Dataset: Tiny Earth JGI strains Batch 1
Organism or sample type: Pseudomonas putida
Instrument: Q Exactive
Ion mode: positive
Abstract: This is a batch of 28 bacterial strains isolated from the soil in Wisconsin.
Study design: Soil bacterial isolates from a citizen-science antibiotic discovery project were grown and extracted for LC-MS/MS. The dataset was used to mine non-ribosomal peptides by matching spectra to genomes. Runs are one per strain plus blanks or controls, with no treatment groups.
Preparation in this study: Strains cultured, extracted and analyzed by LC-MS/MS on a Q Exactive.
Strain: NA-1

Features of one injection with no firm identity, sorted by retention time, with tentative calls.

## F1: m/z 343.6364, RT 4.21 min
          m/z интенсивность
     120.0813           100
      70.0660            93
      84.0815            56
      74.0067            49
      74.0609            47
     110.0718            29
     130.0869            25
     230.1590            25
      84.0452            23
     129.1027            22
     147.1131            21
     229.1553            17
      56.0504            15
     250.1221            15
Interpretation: Small ions: 130.0869 C6H12NO2+, 129.1027 C6H13N2O+, 120.0813 C8H10N+, 110.0718 C5H8N3+, 84.0815 C5H10N+, 84.0452 C4H6NO+, 74.0609 C3H8NO+. Possible markers: 120.0813 (phenylalanine immonium), 110.0718 (histidine immonium), 84.0815 (lysine or pipecolate immonium).

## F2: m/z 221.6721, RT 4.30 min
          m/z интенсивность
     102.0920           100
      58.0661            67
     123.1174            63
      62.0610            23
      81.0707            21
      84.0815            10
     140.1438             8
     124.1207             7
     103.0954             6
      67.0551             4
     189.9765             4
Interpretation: No annotation.

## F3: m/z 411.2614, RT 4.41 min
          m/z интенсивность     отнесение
     213.1240           100 C10H17N2O3+
      70.0660            40      C4H8N+
     116.0712            12   C5H10NO2+
      72.0817            10     C4H10N+
     171.1495             8   C9H19N2O+
Interpretation: Likely CC(C)C(N)C(=O)NC(C(=O)N1CCCC1C(=O)N1CCCC1C(=O)O)C(C)C or a close isomer (C20H34N4O5, [M+H]+). Likely class: Polypeptides. Estimated probability 0.75.
Possible structures for C20H34N4O5 [M+H]+ (probability): CC(C)C(N)C(=O)NC(C(=O)N1CCCC1C(=O)N1CCCC1C(=O)O)C(C)C, p=75%; something else, p=25%

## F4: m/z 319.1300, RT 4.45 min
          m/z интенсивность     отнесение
     319.1293           100 C16H19N2O5+ (precursor)
      70.0660            91      C4H8N+
     211.0871            88  C13H11N2O+
      84.0816            60     C5H10N+
      56.0504            47      C3H6N+
     301.1193            35 C16H17N2O4+
     244.1663            34
     259.0434            27
     300.1715            20
     256.1165            20
     129.1028            17   C6H13N2O+
     277.0536            17
      98.9761            16
     241.0973            16 C14H13N2O2+
Interpretation: Ion formula probably C16H19N2O5+. Estimated probability 0.62.
Possible structures for C16H18N2O5 [M+H]+ (probability): 1-(1H-benzo[f]benzimidazol-2-yl)pentane-1,2,3,4,5-pentol, OCC(O)C(O)C(O)C(O)c1nc2cc3ccccc3cc2[nH]1, p=10%; 1-(9H-pyrido[3,4-b]indol-1-yl)pentane-1,2,3,4,5-pentol, OCC(O)C(O)C(O)C(O)c1nccc2c1[nH]c1ccccc12 (in silico), p=7%; 1-(1H-perimidin-2-yl)pentane-1,2,3,4,5-pentol, OCC(O)C(O)C(O)C(O)C1=Nc2cccc3cccc(c23)N1, p=5%; something else, p=78%

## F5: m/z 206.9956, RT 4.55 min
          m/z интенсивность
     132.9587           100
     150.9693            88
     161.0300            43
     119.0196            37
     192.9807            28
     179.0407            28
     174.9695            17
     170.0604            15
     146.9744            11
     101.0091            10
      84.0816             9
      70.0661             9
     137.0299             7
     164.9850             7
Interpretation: Neutral losses: CH4O to 174.9695, C2H4O2 to 146.9744.

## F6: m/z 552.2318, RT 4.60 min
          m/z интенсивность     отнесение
     203.1033           100  C8H15N2O4+
     136.0761            80    C8H10NO+
      70.0660            56      C4H8N+
     159.0769             8  C6H11N2O3+
Interpretation: Tentatively CC(NC(=O)C(N)CC(=O)O)C(=O)NC(Cc1ccc(O)cc1)C(=O)N1CCCC1C(=O)NC(CO)C(=O)O or a related isomer (C24H33N5O10, [M+H]+). Estimated probability 0.52.
Possible structures for C24H33N5O10 [M+H]+ (probability): CC(NC(=O)C(N)CC(=O)O)C(=O)NC(Cc1ccc(O)cc1)C(=O)N1CCCC1C(=O)NC(CO)C(=O)O, p=24%; NCC(=O)NC(CCC(=O)O)C(=O)NC(Cc1ccc(O)cc1)C(=O)N1CCCC1C(=O)NC(CO)C(=O)O (in silico), p=3%; something else, p=73%

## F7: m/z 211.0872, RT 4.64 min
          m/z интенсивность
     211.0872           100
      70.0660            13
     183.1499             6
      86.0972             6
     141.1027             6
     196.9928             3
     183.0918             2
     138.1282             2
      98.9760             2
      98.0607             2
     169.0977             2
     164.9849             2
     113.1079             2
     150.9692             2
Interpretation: Ion formula probably C13H11N2O+. This ion alone may not settle the call.

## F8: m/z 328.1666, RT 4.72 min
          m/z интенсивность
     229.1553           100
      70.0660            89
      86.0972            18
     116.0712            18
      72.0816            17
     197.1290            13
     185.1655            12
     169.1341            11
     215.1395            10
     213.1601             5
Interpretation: Small ions: 169.1341 C9H17N2O+, 116.0712 C5H10NO2+, 86.0972 C5H12N+. Possible markers: 86.0972 (leucine or isoleucine immonium).

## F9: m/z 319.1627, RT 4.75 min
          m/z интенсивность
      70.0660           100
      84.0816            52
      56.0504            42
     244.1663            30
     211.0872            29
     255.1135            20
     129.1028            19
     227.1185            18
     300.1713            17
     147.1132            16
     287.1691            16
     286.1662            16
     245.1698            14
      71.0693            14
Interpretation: Small ions: 147.1132 C6H15N2O2+, 129.1028 C6H13N2O+, 84.0816 C5H10N+. Possible markers: 84.0816 (lysine or pipecolate immonium).

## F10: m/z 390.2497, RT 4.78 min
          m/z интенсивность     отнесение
     102.0920           100    C5H12NO+
     390.2498            56 C19H36NO7+ (precursor)
      70.0661            30      C4H8N+
      86.0972            16     C5H12N+
     123.1174            13      C9H15+
     129.1028            11
     244.1662             9
     169.1341             8
      84.0816             4     C5H10N+
Interpretation: Ion formula probably C19H36NO7+. Estimated probability 0.71.

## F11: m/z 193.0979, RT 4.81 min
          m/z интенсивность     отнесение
     125.0715           100    C6H9N2O+
      69.0344            26      C4H5O+
     193.0977            20 C10H13N2O2+ (precursor)
      98.9760            20
     132.9587            19
     119.0195            17
     150.9693            15
     161.0298            15
     179.0406            12
     116.9864            10
     161.0124             6
     101.0089             5
     134.9970             4
Interpretation: Ion formula probably C10H13N2O2+. Possibly formed in the source. Estimated probability 0.60.

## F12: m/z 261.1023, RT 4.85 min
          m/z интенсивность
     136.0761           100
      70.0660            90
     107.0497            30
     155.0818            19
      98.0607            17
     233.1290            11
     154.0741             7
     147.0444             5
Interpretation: Small ions: 155.0818 C7H11N2O2+, 136.0761 C8H10NO+, 107.0497 C7H7O+, 98.0607 C5H8NO+. Possible markers: 136.0761 (tyrosine immonium).

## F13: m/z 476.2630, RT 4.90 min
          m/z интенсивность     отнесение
     476.2632           100 C22H34N7O5+ (precursor)
      70.0660            46      C4H8N+
     110.0719            43     C5H8N3+
     266.1254            23 C11H16N5O3+
     197.1038            22  C8H13N4O2+
     169.1089            20   C7H13N4O+
     155.0932            20   C6H11N4O+
     329.1934            13
     112.0876            12    C5H10N3+
     136.0623             8     C5H6N5+
     249.0984             7 C11H13N4O3+
     263.1391             7 C12H17N5O2+•
     459.2329             6
      97.0289             6     C5H5O2+
Interpretation: Ion formula probably C22H34N7O5+. Estimated probability 0.59.

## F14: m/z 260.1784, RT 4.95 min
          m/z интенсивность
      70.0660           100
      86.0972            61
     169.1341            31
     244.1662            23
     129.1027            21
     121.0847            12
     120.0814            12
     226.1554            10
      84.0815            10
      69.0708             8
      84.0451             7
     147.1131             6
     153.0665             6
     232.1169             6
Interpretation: Small ions: 169.1341 C9H17N2O+, 129.1027 C6H13N2O+, 86.0972 C5H12N+, 84.0815 C5H10N+, 84.0451 C4H6NO+. Possible markers: 86.0972 (leucine or isoleucine immonium).

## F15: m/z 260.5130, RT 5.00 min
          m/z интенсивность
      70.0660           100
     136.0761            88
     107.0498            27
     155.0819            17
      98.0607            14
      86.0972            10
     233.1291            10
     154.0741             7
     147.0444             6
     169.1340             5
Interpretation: Unassigned.

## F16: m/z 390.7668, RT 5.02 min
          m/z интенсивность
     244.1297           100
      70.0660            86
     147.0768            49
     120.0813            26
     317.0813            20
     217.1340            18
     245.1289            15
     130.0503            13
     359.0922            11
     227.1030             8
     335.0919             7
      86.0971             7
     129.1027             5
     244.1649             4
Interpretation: Small ions: 147.0768 C5H11N2O3+, 130.0503 C5H8NO3+, 120.0813 C8H10N+, 86.0971 C5H12N+. Possible markers: 120.0813 (phenylalanine immonium).

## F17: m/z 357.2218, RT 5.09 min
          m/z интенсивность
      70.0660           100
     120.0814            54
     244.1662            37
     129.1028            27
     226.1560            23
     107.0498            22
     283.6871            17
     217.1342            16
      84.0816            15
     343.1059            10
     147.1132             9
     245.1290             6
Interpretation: Small ions: 147.1132 C6H15N2O2+, 129.1028 C6H13N2O+, 120.0814 C8H10N+, 107.0498 C7H7O+, 84.0816 C5H10N+. Possible markers: 120.0814 (phenylalanine immonium), 84.0816 (lysine or pipecolate immonium).

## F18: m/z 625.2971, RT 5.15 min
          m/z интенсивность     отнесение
     625.2979           100 C29H42N6NaO8+ (precursor)
     383.1206            30 C15H19N4O8+
     497.2371            17 C21H33N6O8+
     365.1090            12 C13H18N4NaO7+
     580.2752             8 C28H39N5NaO7+
     235.0138             5
     400.1866             5 C19H27N3NaO5+
     354.1792             5 C15H24N5O5+
     397.2603             4
     559.2428             4
     373.0584             4
     524.6469             4
     176.1782             4
     132.8727             3
Interpretation: Ion C29H42N6NaO8+, likely [M+Na]+ of C29H42N6O8; structure open. A better scan would help confirm this. Estimated probability 0.87.

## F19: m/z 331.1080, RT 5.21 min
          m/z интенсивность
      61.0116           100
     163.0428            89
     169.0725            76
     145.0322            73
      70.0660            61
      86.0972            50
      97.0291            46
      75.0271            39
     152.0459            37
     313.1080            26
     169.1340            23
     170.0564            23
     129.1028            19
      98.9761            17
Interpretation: Small ions: 170.0564 C6H8N3O3+, 169.1340 C9H17N2O+, 169.0725 C6H9N4O2+, 152.0459 C6H6N3O2+, 129.1028 C6H13N2O+, 97.0291 C5H5O2+, 86.0972 C5H12N+. Possible markers: 86.0972 (leucine or isoleucine immonium).

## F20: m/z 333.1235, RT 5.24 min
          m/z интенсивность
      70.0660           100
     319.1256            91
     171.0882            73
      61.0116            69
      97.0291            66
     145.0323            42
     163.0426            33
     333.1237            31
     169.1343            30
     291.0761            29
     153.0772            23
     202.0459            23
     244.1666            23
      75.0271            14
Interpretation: Neutral losses: C3H6 to 291.0761. Small ions: 171.0882 C6H11N4O2+, 169.1343 C9H17N2O+, 97.0291 C5H5O2+.

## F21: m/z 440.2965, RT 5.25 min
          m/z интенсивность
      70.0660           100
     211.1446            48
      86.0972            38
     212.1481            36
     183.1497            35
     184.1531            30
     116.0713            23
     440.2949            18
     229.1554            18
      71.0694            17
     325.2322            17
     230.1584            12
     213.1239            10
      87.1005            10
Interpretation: Ion C22H39N4O5+, likely [M+H]+ of C22H38N4O5; structure open. The selected precursor is its M+1 isotope peak. Estimated probability 0.91.

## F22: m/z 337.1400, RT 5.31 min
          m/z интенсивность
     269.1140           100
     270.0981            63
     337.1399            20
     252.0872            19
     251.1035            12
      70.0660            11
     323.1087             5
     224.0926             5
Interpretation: Ranked ion formulas (unconfirmed): C16H21N2O6+ 0.49.

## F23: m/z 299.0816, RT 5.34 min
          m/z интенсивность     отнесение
     136.0623           100
      61.0116            90      C2H5S+
     163.0428            88   C6H11O3S+
     145.0323            70    C6H9O2S+
      75.0271            62      C3H7S+
     137.0655            55
      97.0291            49     C5H5O2+
      70.0661            37      C4H8N+
     120.0815            24     C8H10N+
     137.0462            23    C5H5N4O+
     137.0597            13     C8H9O2+
     103.0218             8     C4H7OS+
      84.0449             5     C4H6NO+
      84.0814             5     C5H10N+
Interpretation: Composition C11H15N4O4S+; not identified further. Likely class: 5'-deoxyribonucleosides. Estimated probability 1.00.

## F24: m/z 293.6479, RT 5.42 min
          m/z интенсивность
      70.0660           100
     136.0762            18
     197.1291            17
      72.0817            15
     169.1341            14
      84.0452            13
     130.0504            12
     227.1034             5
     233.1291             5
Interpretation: Small ions: 84.0452 C4H6NO+.

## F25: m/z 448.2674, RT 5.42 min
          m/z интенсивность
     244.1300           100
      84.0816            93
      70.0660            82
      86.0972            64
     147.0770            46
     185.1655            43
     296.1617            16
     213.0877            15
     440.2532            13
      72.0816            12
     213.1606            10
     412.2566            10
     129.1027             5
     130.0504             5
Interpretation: Small ions: 147.0770 C5H11N2O3+, 86.0972 C5H12N+, 84.0816 C5H10N+, 72.0816 C4H10N+. Possible markers: 86.0972 (leucine or isoleucine immonium), 84.0816 (lysine or pipecolate immonium).

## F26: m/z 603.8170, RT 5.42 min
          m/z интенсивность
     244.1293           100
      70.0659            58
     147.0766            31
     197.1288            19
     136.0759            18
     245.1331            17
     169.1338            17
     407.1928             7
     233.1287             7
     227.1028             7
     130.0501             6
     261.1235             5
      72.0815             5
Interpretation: Small ions: 147.0766 C5H11N2O3+, 136.0759 C8H10NO+, 130.0501 C5H8NO3+, 70.0659 C4H8N+. Possible markers: 136.0759 (tyrosine immonium), 70.0659 (proline immonium).

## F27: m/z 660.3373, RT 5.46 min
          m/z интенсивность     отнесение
      70.0660           100      C4H8N+
     301.1513            78
     660.3449            34 C31H46N7O9+ (precursor)
     226.1191            26 C10H16N3O3+
     169.1340            24   C9H17N2O+
     136.0761            19    C8H10NO+
     197.1289             9 C10H17N2O2+
     344.1822             9 C15H26N3O6+
     345.1858             9   C24H25O2+
     186.0880             8  C7H12N3O3+
     227.1032             8 C10H15N2O4+
     204.0982             8  C7H14N3O4+
     169.0977             7  C8H13N2O2+
     284.1240             6
Interpretation: Ion formula probably C31H46N7O9+. Estimated probability 0.57.

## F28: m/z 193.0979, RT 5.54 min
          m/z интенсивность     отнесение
     125.0715           100    C6H9N2O+
      69.0344            25      C4H5O+
     193.0978            19 C10H13N2O2+ (precursor)
      98.9760             9
     119.0196             9
     132.9588             8
     161.0300             8
     150.9693             7
     179.0407             6
     116.9866             4
Interpretation: Ion formula probably C10H13N2O2+. Possibly formed in the source. Estimated probability 0.64.

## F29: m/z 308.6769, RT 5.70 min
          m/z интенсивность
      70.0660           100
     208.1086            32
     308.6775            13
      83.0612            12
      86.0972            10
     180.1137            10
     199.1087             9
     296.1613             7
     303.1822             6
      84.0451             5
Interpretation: Small ions: 86.0972 C5H12N+, 83.0612 C4H7N2+.
